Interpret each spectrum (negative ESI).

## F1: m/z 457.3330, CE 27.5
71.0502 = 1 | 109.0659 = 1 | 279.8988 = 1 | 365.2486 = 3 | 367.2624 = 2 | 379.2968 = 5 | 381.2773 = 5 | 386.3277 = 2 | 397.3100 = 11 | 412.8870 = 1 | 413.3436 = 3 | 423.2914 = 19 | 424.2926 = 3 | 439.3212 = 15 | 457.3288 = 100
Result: Precursor loses CO2 to 413.3436. By mass alone: 109.0659 C7H9O-, 71.0502 C4H7O-.

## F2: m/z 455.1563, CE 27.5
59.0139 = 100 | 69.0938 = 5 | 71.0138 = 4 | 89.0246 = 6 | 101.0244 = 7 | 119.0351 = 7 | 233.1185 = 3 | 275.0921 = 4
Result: By mass alone: 119.0351 C4H7O4-, 101.0244 C4H5O3-, 89.0246 C3H5O3-, 59.0139 C2H3O2-.

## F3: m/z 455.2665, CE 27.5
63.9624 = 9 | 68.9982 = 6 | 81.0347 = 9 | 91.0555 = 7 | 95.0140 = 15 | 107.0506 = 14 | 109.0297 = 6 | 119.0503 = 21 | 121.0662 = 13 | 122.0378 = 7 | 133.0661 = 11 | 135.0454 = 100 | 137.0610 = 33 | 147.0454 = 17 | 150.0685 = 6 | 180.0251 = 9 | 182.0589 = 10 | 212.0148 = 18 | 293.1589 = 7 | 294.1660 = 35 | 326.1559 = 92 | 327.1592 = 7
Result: By mass alone: 121.0662 C8H9O-, 107.0506 C7H7O-, 95.0140 C5H3O2-, 91.0555 C7H7-, 81.0347 C5H5O-.

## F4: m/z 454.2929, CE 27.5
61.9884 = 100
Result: Candidate ion formulas, none certain: C23H40N3O6- (61% of fragment height).

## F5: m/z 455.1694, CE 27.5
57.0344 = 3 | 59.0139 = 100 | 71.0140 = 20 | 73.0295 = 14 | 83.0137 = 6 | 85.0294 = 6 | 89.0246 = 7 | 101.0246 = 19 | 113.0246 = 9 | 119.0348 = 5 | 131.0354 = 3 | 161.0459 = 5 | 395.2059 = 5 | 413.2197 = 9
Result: By mass alone: 113.0246 C5H5O3-, 101.0246 C4H5O3-, 73.0295 C3H5O2-, 71.0140 C3H3O2-, 59.0139 C2H3O2-. Candidate ion formulas, none certain: C18H32O11P- (78% of fragment height).

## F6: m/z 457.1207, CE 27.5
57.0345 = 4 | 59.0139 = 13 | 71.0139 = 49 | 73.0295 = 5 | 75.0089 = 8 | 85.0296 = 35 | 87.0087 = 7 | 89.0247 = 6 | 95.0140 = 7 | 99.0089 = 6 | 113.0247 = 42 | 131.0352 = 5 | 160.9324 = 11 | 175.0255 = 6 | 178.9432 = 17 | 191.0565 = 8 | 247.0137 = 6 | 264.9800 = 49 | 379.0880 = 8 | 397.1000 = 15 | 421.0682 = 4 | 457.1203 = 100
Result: Precursor loses C2H4O2 to 397.1000. Fragments: 397.1000 C14H21O13-, 113.0247 C5H5O3-, 85.0296 C4H5O2-, 71.0139 C3H3O2-. Tentative composition C16H25O15-.

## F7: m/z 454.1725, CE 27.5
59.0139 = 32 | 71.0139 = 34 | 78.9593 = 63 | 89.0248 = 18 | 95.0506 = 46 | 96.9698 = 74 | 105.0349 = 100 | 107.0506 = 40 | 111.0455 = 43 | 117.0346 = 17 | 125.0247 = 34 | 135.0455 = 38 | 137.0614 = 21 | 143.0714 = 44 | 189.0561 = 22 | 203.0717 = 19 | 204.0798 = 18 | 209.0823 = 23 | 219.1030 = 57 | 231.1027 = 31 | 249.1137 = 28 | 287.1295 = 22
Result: By mass alone: 143.0714 C7H11O3-, 125.0247 C6H5O3-, 111.0455 C6H7O2-, 107.0506 C7H7O-, 95.0506 C6H7O-.

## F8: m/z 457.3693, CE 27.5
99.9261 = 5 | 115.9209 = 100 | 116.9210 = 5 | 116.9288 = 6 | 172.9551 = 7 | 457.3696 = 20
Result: Tentative composition C30H49O3-. Much of the strong signal is not assigned to this ion.

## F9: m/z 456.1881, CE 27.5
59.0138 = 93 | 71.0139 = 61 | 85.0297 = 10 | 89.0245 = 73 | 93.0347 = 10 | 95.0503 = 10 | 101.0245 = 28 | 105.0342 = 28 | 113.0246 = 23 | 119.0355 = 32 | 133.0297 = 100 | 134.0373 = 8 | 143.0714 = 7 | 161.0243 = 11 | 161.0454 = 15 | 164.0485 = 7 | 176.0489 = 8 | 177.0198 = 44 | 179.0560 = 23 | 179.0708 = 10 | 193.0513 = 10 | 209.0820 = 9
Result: Tentative composition C21H30NO10-.

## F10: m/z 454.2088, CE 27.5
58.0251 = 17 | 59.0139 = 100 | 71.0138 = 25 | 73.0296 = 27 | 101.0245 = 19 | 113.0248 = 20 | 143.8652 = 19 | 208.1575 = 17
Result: Candidate ion formulas, none certain: C22H32NO9- (70% of fragment height). If right, neutral C22H33NO9, [M-H]-. Assuming C22H32NO9-: fragment formulas: 73.0296 C3H5O2-, 71.0138 C3H3O2-, 59.0139 C2H3O2-.

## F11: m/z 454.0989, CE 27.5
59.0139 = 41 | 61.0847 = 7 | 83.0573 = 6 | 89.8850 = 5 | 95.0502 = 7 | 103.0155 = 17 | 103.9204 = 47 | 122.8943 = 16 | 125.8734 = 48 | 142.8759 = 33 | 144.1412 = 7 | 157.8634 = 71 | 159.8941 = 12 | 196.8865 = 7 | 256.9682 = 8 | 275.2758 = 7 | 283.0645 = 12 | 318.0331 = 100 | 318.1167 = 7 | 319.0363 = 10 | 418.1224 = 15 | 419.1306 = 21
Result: Precursor loses HCl to 418.1224. Fragments: 418.1224 C20H18F2N3O5-, 283.0645 C16H12ClN2O-, 103.0155 C2H3N2O3-, 59.0139 C2H3O2-. Tentative composition C20H19ClF2N3O5-. Much of the strong signal is not assigned to this ion.

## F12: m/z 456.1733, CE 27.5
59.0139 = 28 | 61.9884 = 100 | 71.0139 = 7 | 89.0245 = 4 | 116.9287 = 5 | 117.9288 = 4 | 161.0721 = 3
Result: Candidate ion formulas, none certain: C17H30NO13- (72% of fragment height). Assuming C17H30NO13-: fragments: 71.0139 C3H3O2-, 59.0139 C2H3O2-.

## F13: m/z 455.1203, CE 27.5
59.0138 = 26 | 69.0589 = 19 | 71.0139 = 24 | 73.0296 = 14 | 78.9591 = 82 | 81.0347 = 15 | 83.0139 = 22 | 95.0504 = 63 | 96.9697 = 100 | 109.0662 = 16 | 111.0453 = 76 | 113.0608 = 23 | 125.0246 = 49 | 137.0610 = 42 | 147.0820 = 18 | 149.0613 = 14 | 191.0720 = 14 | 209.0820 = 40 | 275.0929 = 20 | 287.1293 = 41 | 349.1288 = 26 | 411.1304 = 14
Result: Precursor loses CO2 to 411.1304. By mass alone: 125.0246 C6H5O3-, 111.0453 C6H7O2-, 95.0504 C6H7O-, 71.0139 C3H3O2-, 59.0138 C2H3O2-.

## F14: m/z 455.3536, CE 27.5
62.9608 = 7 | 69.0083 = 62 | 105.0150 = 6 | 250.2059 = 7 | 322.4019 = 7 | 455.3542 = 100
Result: Tentative composition C30H47O3-.

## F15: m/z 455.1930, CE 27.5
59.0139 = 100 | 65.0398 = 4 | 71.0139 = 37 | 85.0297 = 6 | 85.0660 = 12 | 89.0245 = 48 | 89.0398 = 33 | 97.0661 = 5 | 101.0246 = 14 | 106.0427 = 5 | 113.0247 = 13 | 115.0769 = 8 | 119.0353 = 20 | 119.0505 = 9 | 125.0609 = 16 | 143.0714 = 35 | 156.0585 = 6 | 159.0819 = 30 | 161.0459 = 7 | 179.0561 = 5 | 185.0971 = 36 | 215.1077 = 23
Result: Likely Lobetyolin, CC=CC#CC#CC(O)C(C=CCCCO)OC1OC(CO)C(O)C(O)C1O or a close isomer (C20H28O8, [M+CH3COO]-).
Ranked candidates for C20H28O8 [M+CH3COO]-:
Lobetyolin, CC=CC#CC#CC(O)C(C=CCCCO)OC1OC(CO)C(O)C(O)C1O, p=76%
CC=CC#CC#CC(OC1OC(CO)C(O)C(O)C1O)C(O)C=CCCCO, p=5%
something else, p=19%

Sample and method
Organism listed for the study: Platycodon grandiflorus
Instrument: Q Exactive
Dataset: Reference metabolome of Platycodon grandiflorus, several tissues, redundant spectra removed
